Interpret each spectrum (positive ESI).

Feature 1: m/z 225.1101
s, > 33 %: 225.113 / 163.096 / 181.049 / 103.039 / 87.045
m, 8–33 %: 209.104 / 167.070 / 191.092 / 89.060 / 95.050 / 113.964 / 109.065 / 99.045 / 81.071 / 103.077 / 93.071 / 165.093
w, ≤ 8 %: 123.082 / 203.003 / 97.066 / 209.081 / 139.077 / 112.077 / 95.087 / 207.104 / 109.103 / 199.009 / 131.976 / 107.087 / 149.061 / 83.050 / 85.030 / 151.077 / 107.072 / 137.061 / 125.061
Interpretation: Tentative composition C12H17O4+. Elutes at 0.7 min.
Assigned peaks: 225.113 = precursor | 209.081 = C11H13O4+ (CH4 lost) | 181.049 = C9H9O4+ (C3H8 lost) | 167.070 = C9H11O3+ (C3H6O lost) | 109.065 = C7H9O+ | 103.039 = C4H7O3+ | 99.045 = C5H7O2+ | 95.050 = C6H7O+ | 89.060 = C4H9O2+ | 87.045 = C4H7O2+

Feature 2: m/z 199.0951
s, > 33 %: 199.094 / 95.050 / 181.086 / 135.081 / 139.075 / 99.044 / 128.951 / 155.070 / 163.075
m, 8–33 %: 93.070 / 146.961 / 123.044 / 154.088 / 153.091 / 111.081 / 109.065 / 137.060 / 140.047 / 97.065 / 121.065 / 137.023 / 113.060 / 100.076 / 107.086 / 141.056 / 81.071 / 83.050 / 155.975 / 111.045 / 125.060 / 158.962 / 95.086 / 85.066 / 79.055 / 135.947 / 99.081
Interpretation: Neutral losses: H2O to 181.086. Small ions: 155.070 C8H11O3+, 125.060 C7H9O2+, 123.044 C7H7O2+, 121.065 C8H9O+, 113.060 C6H9O2+, 111.081 C7H11O+, 111.045 C6H7O2+, 109.065 C7H9O+, 107.086 C8H11+, 99.081 C6H11O+, 99.044 C5H7O2+, 97.065 C6H9O+, 95.086 C7H11+, 95.050 C6H7O+, 93.070 C7H9+, 79.055 C6H7+. Elutes at 0.7 min.

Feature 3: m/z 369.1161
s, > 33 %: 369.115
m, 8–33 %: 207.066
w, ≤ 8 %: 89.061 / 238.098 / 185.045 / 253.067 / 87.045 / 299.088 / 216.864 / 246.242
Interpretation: Ion C15H22NaO9+, likely [M+Na]+ of C15H22O9; structure open. A better scan would help confirm this. Elutes at 0.7 min.
Assigned peaks: 369.115 = precursor | 207.066 = C11H11O4+ | 185.045 = C8H9O5+ | 89.061 = C4H9O2+

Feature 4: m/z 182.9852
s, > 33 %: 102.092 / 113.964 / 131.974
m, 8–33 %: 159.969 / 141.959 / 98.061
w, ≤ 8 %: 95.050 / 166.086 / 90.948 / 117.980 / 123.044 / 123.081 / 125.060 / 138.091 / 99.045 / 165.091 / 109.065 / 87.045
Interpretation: Reads as iron adduct ion (FeC5H7N2O2+). Elutes at 0.7 min.

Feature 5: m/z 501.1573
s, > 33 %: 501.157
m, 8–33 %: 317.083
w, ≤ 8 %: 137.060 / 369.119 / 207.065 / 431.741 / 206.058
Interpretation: [M+Na]+ of C20H30O13; a weak lead is COc1cc(OC)c(OC2OC(COC3OCC(O)(CO)C3O)C(O)C(O)C2O)c(OC)c1 or something close to it. Class: Organooxygen compounds. Elutes at 0.7 min.
Assigned peaks: 501.157 = precursor | 369.119 = C17H21O9+ | 317.083 = C11H18NaO9+ | 207.065 = C11H11O4+ | 206.058 = C11H10O4+• | 137.060 = C8H9O2+

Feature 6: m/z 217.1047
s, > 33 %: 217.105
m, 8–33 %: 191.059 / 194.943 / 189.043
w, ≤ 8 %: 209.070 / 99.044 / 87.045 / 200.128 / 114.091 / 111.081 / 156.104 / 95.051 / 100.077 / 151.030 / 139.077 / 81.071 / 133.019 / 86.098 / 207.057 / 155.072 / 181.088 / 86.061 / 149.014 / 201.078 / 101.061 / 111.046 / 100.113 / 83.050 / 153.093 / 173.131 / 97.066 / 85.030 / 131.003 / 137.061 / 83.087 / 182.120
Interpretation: Tentative composition C9H14N4NaO+. A better scan would help confirm this. Elutes at 0.7 min.

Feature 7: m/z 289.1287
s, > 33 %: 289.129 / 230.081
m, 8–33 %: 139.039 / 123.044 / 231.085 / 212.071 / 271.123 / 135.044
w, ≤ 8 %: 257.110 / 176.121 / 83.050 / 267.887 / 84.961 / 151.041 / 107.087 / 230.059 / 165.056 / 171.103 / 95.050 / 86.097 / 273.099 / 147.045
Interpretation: Tentative composition C14H17N4O3+. A better scan would help confirm this. Elutes at 0.7 min.
Assigned peaks: 289.129 = precursor | 230.081 = C13H12NO3+ (CH5N3 lost) | 212.071 = C13H10NO2+ (CH7N3O lost) | 139.039 = C7H7O3+ | 135.044 = C8H7O2+ | 123.044 = C7H7O2+

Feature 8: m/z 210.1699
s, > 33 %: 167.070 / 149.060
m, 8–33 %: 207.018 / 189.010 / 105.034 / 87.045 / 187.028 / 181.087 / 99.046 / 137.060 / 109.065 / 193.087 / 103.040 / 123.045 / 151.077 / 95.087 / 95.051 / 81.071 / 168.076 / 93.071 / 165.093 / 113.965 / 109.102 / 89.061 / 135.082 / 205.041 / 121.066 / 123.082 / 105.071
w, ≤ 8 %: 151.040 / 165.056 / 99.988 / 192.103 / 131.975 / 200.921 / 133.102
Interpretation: No confident match or formula. Elutes at 0.7 min.

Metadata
Listed for the study as a whole: Homo sapiens, environmental samples
Mass spectrometer: Orbitrap (Q-Exactive)
Preparation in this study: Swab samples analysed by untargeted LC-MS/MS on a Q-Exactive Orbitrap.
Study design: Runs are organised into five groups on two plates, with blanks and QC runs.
Material: swab
MassIVE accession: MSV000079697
